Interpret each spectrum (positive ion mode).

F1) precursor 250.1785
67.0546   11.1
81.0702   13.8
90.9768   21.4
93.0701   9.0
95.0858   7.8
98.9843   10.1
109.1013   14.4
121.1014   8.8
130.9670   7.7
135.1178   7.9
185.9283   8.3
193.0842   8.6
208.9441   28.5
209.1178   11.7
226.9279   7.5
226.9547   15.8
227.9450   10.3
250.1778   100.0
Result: Ion formula probably C13H25NNaO2+. This ion alone may not settle the call. tR 4.9 min.

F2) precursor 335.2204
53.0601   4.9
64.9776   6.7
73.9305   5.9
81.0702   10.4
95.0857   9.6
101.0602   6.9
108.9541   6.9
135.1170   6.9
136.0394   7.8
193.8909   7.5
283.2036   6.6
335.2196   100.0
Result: Ion formula C18H32NaO4+; adduct and structure open. A better scan would help confirm this. tR 4.9 min.

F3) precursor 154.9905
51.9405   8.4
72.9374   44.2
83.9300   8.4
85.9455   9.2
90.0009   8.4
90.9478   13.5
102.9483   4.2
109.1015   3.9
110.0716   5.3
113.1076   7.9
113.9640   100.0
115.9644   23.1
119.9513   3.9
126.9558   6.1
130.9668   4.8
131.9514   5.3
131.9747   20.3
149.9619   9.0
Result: Reads as inorganic or metal-containing ion. (p = 0.80). tR 4.9 min.

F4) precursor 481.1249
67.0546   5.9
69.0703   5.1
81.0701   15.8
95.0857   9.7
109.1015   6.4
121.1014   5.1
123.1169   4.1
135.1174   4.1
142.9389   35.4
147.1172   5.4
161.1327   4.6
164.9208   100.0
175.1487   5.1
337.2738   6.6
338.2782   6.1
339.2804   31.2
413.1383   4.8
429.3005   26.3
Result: Fragments with one fitting formula: 147.1172 C11H15+, 121.1014 C9H13+, 109.1015 C8H13+, 95.0857 C7H11+, 81.0701 C6H9+, 69.0703 C5H9+, 67.0546 C5H7+. No formula scored well. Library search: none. tR 4.9 min.

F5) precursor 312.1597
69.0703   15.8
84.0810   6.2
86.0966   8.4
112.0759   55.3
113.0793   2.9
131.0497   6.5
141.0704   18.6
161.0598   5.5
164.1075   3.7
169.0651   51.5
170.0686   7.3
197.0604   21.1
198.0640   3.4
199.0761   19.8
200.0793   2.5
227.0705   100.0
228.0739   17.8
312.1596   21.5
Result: Likely Piperettine, O=C(C=CC=CC=Cc1ccc2c(c1)OCO2)N1CCCCC1 (C19H21NO3, [M+H]+). Class: Benzodioxoles. (p = 0.72). tR 5.0 min.
Peak assignments: 312.1596 C19H22NO3+ (precursor) | 227.0705 C14H11O3+ (*C(=O)C=CC=CC=Cc1ccc2c(c1)OCO2) | 199.0761 C13H11O2+ (*C=CC=CC=Cc1ccc2c(c1)OCO2) | 197.0604 C13H9O2+ | 169.0651 C12H9O+ | 161.0598 C10H9O2+ | 141.0704 C11H9+ | 131.0497 C9H7O+ | 112.0759 C6H10NO+ (*C(=O)N1CCCCC1) | 86.0966 C5H12N+ (*N1CCCCC1) | 84.0810 C5H10N+ tetrahydropyridinium (piperidine type) | 69.0703 C5H9+
Chance of each structure for C19H21NO3 [M+H]+: Piperettine, O=C(C=CC=CC=Cc1ccc2c(c1)OCO2)N1CCCCC1, p=0.72 | other, p=0.28

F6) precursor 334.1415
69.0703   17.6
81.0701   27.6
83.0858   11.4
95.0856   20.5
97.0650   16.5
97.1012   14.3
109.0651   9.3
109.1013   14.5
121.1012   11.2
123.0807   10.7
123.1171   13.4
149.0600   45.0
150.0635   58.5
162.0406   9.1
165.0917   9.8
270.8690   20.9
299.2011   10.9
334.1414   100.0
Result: Ion formula C19H21NNaO3+; adduct and structure open. Class: Benzodioxoles. This ion alone may not settle the call. (p = 0.93). tR 5.0 min.
Peak assignments: 334.1414 C19H21NNaO3+ (precursor) | 165.0917 C10H13O2+ | 149.0600 C9H9O2+ | 123.1171 C9H15+ | 123.0807 C8H11O+ | 121.1012 C9H13+ | 109.1013 C8H13+ | 109.0651 C7H9O+ | 97.1012 C7H13+ | 97.0650 C6H9O+ | 95.0856 C7H11+ | 83.0858 C6H11+ | 81.0701 C6H9+ | 69.0703 C5H9+

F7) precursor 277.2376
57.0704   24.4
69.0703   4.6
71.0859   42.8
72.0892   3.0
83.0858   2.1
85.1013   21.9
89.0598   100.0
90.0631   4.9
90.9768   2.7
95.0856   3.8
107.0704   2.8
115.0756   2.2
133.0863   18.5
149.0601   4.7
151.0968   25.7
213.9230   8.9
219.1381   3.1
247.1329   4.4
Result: [M+H]+ of C15H32O4; best candidate, uncertain: 2-[2-(2-nonoxyethoxy)ethoxy]ethanol, CCCCCCCCCOCCOCCOCCO. Class: Organooxygen compounds. (p = 0.66). tR 5.0 min.
Peak assignments: 151.0968 C6H15O4+ | 85.1013 C6H13+ | 71.0859 C5H11+ | 69.0703 C5H9+ | 57.0704 C4H9+
Chance of each structure for C15H32O4 [M+H]+: 2-[2-(2-nonoxyethoxy)ethoxy]ethanol, CCCCCCCCCOCCOCCOCCO, p=0.66 | other, p=0.34

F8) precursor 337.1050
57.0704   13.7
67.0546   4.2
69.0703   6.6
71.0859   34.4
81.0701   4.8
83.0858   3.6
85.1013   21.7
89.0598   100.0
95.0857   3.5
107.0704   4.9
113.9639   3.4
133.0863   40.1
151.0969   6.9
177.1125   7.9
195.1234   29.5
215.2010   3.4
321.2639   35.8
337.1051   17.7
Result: Ion formula probably C18H18NaO5+. This ion alone may not settle the call. (p = 0.84). tR 5.0 min.
Peak assignments: 337.1051 C18H18NaO5+ (precursor) | 107.0704 C4H11O3+ | 85.1013 C6H13+ | 81.0701 C6H9+ | 71.0859 C5H11+ | 69.0703 C5H9+ | 67.0546 C5H7+ | 57.0704 C4H9+

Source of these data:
Sample origin: Homo sapiens
Mass spectrometer: Q Exactive
Study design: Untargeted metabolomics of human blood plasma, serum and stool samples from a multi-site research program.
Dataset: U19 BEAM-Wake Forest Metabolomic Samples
Keywords: Serum, Plasma, Fecal
MassIVE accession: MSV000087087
